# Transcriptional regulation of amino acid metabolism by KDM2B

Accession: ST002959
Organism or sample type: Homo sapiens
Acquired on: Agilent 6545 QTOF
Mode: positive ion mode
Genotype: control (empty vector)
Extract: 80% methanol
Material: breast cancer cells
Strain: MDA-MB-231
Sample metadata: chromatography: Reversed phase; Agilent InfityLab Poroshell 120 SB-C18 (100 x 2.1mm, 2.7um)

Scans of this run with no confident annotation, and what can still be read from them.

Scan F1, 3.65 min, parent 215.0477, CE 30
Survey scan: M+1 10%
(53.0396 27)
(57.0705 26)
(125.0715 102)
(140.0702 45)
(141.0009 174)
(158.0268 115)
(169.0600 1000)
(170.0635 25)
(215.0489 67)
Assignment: Tentative composition C8H11N2O3S+. Another ion of the same compound would help confirm this.

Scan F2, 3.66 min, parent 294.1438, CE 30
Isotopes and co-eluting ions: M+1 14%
(84.0447 29)
(101.0719 29)
(120.0812 1000) = C8H10N+ (loss of C6H10N2O4)
(121.0847 40)
(130.0495 320) = C5H8NO3+ (loss of C9H12N2O)
(131.0498 41) = C9H7O+ (loss of C5H13N3O3)
(147.0771 950) = C5H11N2O3+ (loss of C9H9NO)
(149.0233 65) = C8H5O3+ (loss of C6H15N3O)
(165.1029 92) = C9H13N2O+ (loss of C5H7NO3)
(208.8818 143)
(218.8675 32)
(226.8938 103)
(230.8882 31)
(236.8786 59)
(248.9015 64)
(254.8882 57)
(277.1165 54)
(281.9119 28)
Assignment: [M+H]+ of C14H19N3O4; probably Phe-Gln, NC(=O)CCC(NC(=O)C(N)Cc1ccccc1)C(=O)O or a near isomer. Likely class: Carboxylic acids and derivatives.
Ranked candidates for C14H19N3O4 [M+H]+: Phe-Gln, NC(=O)CCC(NC(=O)C(N)Cc1ccccc1)C(=O)O 77%; something else 23%

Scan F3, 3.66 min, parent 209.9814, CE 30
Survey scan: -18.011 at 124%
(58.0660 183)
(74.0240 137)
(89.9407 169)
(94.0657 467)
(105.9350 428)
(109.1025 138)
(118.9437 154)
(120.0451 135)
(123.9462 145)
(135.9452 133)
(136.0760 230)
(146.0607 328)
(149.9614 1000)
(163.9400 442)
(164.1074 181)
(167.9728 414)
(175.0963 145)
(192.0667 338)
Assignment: Probably not a sample metabolite as such: iron adduct ion, FeC5H9NO3Na+.

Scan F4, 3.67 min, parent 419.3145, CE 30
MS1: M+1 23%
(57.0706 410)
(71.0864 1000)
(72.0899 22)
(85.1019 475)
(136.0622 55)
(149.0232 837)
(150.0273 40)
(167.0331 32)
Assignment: By mass alone: 136.0622 C5H6N5+, 85.1019 C6H13+, 57.0706 C4H9+. No formula scored well. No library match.

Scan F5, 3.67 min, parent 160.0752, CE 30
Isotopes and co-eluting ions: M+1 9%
(56.9431 14)
(70.0294 17)
(72.0452 480) = C3H6NO+ (loss of C7H4)
(72.9378 73)
(73.0483 18)
(81.0707 10)
(90.9480 28)
(97.9694 18)
(113.0602 13)
(114.0553 203)
(115.0587 19)
(130.9817 18)
(131.9736 25)
(132.0806 16)
(141.9583 41)
(144.9969 20)
(148.9767 14)
(160.0756 1000) = precursor
Assignment: Tentative composition C10H10NO+.

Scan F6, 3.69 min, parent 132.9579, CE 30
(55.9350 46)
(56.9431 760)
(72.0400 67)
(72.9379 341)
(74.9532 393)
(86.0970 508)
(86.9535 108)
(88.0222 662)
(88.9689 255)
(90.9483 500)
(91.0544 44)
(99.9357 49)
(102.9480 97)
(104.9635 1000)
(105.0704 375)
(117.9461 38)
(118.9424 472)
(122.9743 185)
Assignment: Likely inorganic or metal-containing ion.

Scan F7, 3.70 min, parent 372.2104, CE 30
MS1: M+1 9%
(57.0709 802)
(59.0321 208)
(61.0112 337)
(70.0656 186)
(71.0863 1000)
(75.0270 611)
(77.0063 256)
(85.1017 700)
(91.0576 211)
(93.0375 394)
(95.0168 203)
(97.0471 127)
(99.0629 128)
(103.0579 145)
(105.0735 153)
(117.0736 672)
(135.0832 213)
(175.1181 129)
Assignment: By mass alone: 85.1017 C6H13+, 71.0863 C5H11+, 70.0656 C4H8N+. Often a marker: 70.0656 (proline immonium); isomers are possible. No formula scored well. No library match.

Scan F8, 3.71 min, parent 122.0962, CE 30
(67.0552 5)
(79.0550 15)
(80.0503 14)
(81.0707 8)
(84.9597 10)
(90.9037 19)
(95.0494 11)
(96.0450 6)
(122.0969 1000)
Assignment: Ion formula C8H12N+; adduct and structure open.
